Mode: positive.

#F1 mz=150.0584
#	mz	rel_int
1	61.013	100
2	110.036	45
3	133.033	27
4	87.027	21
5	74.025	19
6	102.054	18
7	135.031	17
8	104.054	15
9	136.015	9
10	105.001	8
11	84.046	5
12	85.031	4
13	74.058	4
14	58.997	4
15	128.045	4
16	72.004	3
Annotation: Ion formula C5H12NO2S+; adduct and structure open. A better scan would help confirm this. Some main peaks are unassigned, so the spectrum may be mixed. Observed at 21 s.

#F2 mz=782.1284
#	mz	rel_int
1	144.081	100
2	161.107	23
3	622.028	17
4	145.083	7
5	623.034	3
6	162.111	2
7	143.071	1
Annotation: Fragments with one fitting formula: 161.107 C10H13N2+, 144.081 C10H10N+. Observed at 73 s.

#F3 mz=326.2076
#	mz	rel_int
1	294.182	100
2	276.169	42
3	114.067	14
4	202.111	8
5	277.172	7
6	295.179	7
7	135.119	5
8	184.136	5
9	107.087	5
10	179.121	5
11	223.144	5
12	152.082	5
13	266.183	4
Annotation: Ion formula probably C16H28N3O4+. (p = 0.59). Observed at 243 s.
Peak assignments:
  294.182 C15H24N3O3+ loss of CH4O
  223.144 C12H19N2O2+
  152.082 C7H10N3O+
  114.067 C4H8N3O+
  107.087 C8H11+

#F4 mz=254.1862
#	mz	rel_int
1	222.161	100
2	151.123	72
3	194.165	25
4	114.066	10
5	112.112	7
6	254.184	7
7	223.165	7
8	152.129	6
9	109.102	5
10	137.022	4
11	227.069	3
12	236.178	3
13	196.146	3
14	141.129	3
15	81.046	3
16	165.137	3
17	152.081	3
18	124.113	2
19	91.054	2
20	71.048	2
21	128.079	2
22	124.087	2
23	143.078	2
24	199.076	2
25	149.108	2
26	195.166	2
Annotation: C13H24N3O2+; most likely C13H23N3O2 as [M+H]+. No structure assigned. (p = 0.78). Observed at 266 s.
Peak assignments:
  254.184 C13H24N3O2+ (precursor)
  222.161 C12H20N3O+ loss of CH4O
  194.165 C11H20N3+ loss of C2H4O2
  151.123 C9H15N2+
  114.066 C4H8N3O+
  112.112 C7H14N+
  109.102 C8H13+

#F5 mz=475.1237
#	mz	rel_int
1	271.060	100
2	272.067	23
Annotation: Ion formula C23H23O11+; adduct and structure open. (p = 0.99). Observed at 272 s.
Peak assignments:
  271.060 C15H11O5+

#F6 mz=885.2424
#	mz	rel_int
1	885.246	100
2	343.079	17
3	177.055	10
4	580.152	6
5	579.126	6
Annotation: Ion formula probably C40H46NaO21+. (p = 0.53). Observed at 334 s.
Structure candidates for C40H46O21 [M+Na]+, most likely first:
  22% COc1cc(C=CC(=O)OCC2OC(COC(C)=O)(OC3OC(COC(C)=O)C(O)C(OC(C)=O)C3OC(C)=O)C(OC(=O)C=Cc3ccc(O)c(OC)c3)C2O)ccc1O
  4% COc1cc(C=CC(=O)OCC2OC(COC(C)=O)(OC3OC(COC(C)=O)C(OC(C)=O)C(OC(C)=O)C3O)C(OC(=O)C=Cc3ccc(O)c(OC)c3)C2O)ccc1O
  74% none of these
Peak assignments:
  885.246 C40H46NaO21+ (precursor)
  343.079 C16H16NaO7+
  177.055 C10H9O3+

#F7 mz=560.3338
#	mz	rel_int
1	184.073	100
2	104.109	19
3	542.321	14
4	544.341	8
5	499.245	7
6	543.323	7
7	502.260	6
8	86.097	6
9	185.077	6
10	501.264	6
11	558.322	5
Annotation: Likely the lipid LPC 20:4;O (C28H50NO8P, [M+H]+). (p = 0.78). Observed at 364 s.
Peak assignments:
  501.264 C25H42O8P+ loss of C3H9N
  184.073 C5H15NO4P+
  86.097 C5H12N+

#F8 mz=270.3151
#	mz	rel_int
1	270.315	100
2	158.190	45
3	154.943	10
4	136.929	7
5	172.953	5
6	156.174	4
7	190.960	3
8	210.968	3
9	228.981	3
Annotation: Ion formula probably C18H40N+. May be an in-source fragment. (p = 0.59). Observed at 403 s.
Peak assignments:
  270.315 C18H40N+ (precursor)
  158.190 C10H24N+

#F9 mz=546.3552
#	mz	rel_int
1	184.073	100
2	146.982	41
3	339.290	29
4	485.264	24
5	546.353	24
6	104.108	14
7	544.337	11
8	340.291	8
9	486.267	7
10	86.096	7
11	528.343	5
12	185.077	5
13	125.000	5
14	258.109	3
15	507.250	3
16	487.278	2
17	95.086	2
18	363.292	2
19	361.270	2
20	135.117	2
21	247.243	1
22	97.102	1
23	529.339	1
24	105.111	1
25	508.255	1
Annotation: C28H53NO7P+; most likely C28H52NO7P as [M+H]+. No structure assigned. Class: Glycerophospholipids. (p = 0.84). Observed at 425 s.
Peak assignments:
  546.353 C28H53NO7P+ (precursor)
  339.290 C21H39O3+
  184.073 C5H15NO4P+
  125.000 C2H6O4P+
  104.108 C5H14NO+
  86.096 C5H12N+

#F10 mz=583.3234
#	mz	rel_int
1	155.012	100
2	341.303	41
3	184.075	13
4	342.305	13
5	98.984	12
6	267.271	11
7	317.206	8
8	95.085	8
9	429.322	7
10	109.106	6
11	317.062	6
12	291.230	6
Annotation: Ion formula probably C27H52O11P+. This ion alone may not settle the call. (p = 0.63). Observed at 442 s.
Peak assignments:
  429.322 C24H45O6+
  155.012 C3H8O5P+
  98.984 H4O4P+
  95.085 C7H11+

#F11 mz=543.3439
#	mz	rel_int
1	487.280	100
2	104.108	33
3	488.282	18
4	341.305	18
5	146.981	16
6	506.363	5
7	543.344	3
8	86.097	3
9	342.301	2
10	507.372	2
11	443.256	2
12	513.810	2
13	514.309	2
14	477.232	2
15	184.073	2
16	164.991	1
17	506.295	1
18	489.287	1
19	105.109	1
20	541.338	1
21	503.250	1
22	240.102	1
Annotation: Fragments with one fitting formula: 104.108 C5H14NO+. Possible markers: 104.108 (choline). Ranked ion formulas (unconfirmed): C31H47N2O6+ (score 0.16, explains 56%). Observed at 460 s.

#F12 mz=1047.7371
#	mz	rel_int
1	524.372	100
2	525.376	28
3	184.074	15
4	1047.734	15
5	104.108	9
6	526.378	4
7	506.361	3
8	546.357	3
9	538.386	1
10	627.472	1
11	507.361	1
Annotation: Ion formula C52H109N2O14P2+; adduct and structure open. Some main peaks are unassigned, so the spectrum may be mixed. Observed at 460 s.

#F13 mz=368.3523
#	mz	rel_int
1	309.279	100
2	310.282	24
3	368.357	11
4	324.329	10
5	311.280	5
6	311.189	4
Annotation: Neutral losses: C3H9N to 309.279. Ranked ion formulas (unconfirmed): C23H46NO2+ (score 0.20, explains 45%). Observed at 474 s.

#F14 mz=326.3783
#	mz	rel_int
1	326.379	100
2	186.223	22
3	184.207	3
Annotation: [M]+ of C22H48N; probably Didecyl-dimethylammonium, CCCCCCCCCC[N+](C)(C)CCCCCCCCCC or a near isomer. Class: Organonitrogen compounds. A better scan would help confirm this. (p = 0.90). Observed at 477 s.
Structure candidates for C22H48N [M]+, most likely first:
  90% Didecyl-dimethylammonium, CCCCCCCCCC[N+](C)(C)CCCCCCCCCC
  10% none of these
Peak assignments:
  326.379 C22H48N+ (precursor)
  186.223 C12H28N+
  184.207 C12H26N+

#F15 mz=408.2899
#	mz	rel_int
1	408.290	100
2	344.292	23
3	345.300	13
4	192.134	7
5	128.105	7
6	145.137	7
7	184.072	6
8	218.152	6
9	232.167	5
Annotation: Ion formula probably C22H43NNaO2S+. This ion alone may not settle the call. Observed at 478 s.

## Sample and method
Source given for the study: food metagenome
MS platform: maXis
Food description: 42badult
Material: Grain_mixtures_zoo_foods_corn_base
Extract: ethanol
Method: C18 RP-UHPLC, positive mode LC-MS/MS, Bruker maXis Impact
Study: GFOP - Food - Plate22 grain complex
